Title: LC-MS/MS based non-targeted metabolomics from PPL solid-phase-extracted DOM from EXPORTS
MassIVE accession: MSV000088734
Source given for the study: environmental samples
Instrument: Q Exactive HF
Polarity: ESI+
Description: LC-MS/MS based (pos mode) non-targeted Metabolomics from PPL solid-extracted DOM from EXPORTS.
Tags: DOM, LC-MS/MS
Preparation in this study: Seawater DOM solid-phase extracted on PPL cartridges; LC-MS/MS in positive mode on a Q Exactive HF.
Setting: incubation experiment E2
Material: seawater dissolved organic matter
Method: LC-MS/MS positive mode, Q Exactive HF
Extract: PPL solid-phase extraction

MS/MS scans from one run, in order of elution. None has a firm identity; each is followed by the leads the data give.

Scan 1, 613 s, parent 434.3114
57.071 16 <C4H9+>
59.981 5
74.097 100 <C4H12N+>
80.948 7
82.946 7
154.866 4
155.160 4
208.022 5
208.186 5
218.181 27
303.317 5
What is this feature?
Ion formula probably C22H44NO7+. This scan alone may not settle the call.

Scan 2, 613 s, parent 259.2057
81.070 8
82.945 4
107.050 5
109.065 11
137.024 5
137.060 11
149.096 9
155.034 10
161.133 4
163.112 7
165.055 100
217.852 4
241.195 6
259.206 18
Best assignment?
Ion formula probably C18H27O+. Much of the strong signal is not assigned to this ion.

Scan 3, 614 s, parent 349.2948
57.071 28 <C4H9+>
69.070 9 <C5H9+>
71.086 23 <C5H11+>
81.070 12 <C6H9+>
85.102 19 <C6H13+>
88.014 6
89.060 100
95.086 13 <C7H11+>
107.086 7 <C8H11+>
109.101 7 <C8H13+>
133.086 29
195.122 10
218.051 25
303.322 7
Best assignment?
Tentatively 2-[2-[2-(2-undecoxyethoxy)ethoxy]ethoxy]ethanol, CCCCCCCCCCCOCCOCCOCCOCCO or a related isomer (C19H40O5, [M+H]+). Likely class: Organooxygen compounds.
Candidates for C19H40O5 [M+H]+, with the chance of each: 2-[2-[2-(2-undecoxyethoxy)ethoxy]ethoxy]ethanol, CCCCCCCCCCCOCCOCCOCCOCCO 69% | other 31%

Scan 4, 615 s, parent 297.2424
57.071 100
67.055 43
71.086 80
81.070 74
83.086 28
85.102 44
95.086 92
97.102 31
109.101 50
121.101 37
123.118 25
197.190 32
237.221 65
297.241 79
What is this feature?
Losses from the precursor: C2H4O2 to 237.221. Small ions: 123.118 C9H15+, 121.101 C9H13+, 109.101 C8H13+, 97.102 C7H13+, 95.086 C7H11+, 85.102 C6H13+, 83.086 C6H11+, 81.070 C6H9+, 71.086 C5H11+, 67.055 C5H7+. No confident formula. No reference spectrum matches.

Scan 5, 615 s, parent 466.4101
57.071 12 <C4H9+>
74.097 100
89.060 7
177.988 6
303.318 8
306.774 6
355.084 7
388.787 6
395.986 6
Which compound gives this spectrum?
Ion formula probably C25H56NO6+. This spectrum alone may not be enough to confirm it.

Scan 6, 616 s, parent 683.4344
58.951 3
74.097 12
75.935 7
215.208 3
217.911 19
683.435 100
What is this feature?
The ion is C35H64NaO11+. Another ion of the same compound would help confirm this.

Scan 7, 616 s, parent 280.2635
55.055 31 <C4H7+>
57.071 31 <C4H9+>
67.055 55 <C5H7+>
69.071 66 <C5H9+>
81.070 100 <C6H9+>
83.086 66 <C6H11+>
93.070 27 <C7H9+>
95.086 90 <C7H11+>
97.102 43 <C7H13+>
109.102 64 <C8H13+>
133.101 29 <C10H13+>
245.227 40 <C18H29+ loss of H2O + NH3>
263.238 31 <C18H31O+ loss of NH3>
265.118 75
Best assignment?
Tentatively the lipid FA 18:2 amide (C18H33NO, [M+H]+).

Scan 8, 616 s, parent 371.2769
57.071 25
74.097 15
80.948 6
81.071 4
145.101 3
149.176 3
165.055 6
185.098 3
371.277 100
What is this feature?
The ion is C19H40NaO5+. Another ion of the same compound would help confirm this.
